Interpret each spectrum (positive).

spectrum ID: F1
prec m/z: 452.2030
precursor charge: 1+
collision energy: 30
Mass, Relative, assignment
93.0556, 100, C3H9O3+
75.0448, 69, C3H7O2+
57.0344, 37, C3H5O+
132.0446, 30, C8H6NO+
269.0924, 21, 
343.1263, 21, C15H21NO8+•
349.8519, 20, 
325.1187, 19, C18H17N2O4+
236.2931, 18, 
376.8190, 17, 
122.9241, 17, 
150.1021, 17, C8H12N3+
222.8253, 16, 
Call: Ion C21H30N3O8+, likely [M+NH4]+ of C21H26N2O8; structure open. Likely class: Benzene and substituted derivatives. (p = 0.90). Retention time: 23.6 min.
Candidates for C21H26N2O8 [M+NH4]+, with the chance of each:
O=C(Nc1ccc(Cc2ccc(NC(=O)OCC(O)CO)cc2)cc1)OCC(O)CO (in silico): 21%
O=C(Nc1ccc(Cc2ccc(NC(=O)OC(CO)CO)cc2)cc1)OC(CO)CO: 6%
other: 73%

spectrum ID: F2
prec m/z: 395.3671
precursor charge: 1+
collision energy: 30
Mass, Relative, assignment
395.3679, 100, C29H47+ precursor
159.1175, 87, C12H15+
173.1325, 23, C13H17+
315.3404, 21, 
Call: Tentative composition C29H47+. (p = 0.81). Retention time: 23.6 min.
Candidates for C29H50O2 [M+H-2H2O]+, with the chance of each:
Ikshusterol, CCC(CCC(C)C1CCC2C3C(O)C=C4CC(O)CCC4(C)C3CCC12C)C(C)C: 44%
Stigmast-4-ene-3,6-diol, CCC(CCC(C)C1CCC2C3CC(O)C4=CC(O)CCC4(C)C3CCC12C)C(C)C: 4%
other: 52%

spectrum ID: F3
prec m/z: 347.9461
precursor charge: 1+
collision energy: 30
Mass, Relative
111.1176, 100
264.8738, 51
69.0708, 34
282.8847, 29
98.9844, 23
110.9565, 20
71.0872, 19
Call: Reads as inorganic or metal-containing ion. (p = 0.80) The spectrum may be mixed. Retention time: 24.0 min.

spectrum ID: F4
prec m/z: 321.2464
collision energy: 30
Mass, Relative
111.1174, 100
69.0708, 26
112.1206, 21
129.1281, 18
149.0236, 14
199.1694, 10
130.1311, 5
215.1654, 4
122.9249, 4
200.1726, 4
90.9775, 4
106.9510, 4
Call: Ion C16H34NO5+, likely [M+NH4]+ of C16H30O5; structure open. What was isolated is the M+1 isotope of that ion. (p = 0.87) The spectrum may be mixed. Retention time: 24.3 min.

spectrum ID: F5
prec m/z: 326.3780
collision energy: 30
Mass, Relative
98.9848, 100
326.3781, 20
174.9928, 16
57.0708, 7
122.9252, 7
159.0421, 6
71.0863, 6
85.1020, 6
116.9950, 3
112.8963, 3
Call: Tentative composition C22H48N+. The call may need more than this one scan. Some main peaks are unassigned, so the spectrum may be mixed. The spectrum may be mixed. Retention time: 24.4 min.

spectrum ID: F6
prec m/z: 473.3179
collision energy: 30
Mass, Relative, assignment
361.1931, 100, C21H30O3P+
305.1305, 36, C17H22O3P+
362.1964, 25, 
417.2575, 13, C25H38O3P+
249.0668, 10, 
122.9250, 5, 
321.1106, 5, 
100.1253, 5, 
289.3329, 4, 
97.8649, 4, 
127.0142, 4, 
60.0836, 4, 
Call: Ion C29H46O3P+, likely [M+H]+ of C29H45O3P; structure open. Likely class: Benzene and substituted derivatives. (p = 0.75). Retention time: 24.5 min.
Candidates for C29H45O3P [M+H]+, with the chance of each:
bis(2,4-ditert-butylphenyl) methyl phosphite, COP(Oc1ccc(C(C)(C)C)cc1C(C)(C)C)Oc1ccc(C(C)(C)C)cc1C(C)(C)C: 30%
CC(C)(C)c1ccc(OP(C)(=O)Oc2ccc(C(C)(C)C)cc2C(C)(C)C)c(C(C)(C)C)c1: 16%
other: 54%

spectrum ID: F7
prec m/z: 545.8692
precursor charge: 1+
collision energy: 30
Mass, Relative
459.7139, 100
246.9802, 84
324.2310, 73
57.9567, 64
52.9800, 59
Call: Reads as inorganic or metal-containing ion. (p = 0.65). Retention time: 24.7 min.

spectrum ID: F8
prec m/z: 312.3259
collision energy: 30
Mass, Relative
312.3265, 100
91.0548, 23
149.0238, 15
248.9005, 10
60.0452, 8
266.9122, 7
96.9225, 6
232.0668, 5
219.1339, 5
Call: Tentative composition C20H42NO+. The call may need more than this one scan. Retention time: 24.7 min.

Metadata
Species named by the depositors: Reticulitermes speratus
MS platform: Q Exactive
Sample: isolate: QF_MT548; tissue: Queen food; organism: Reticulitermes speratus
Accession: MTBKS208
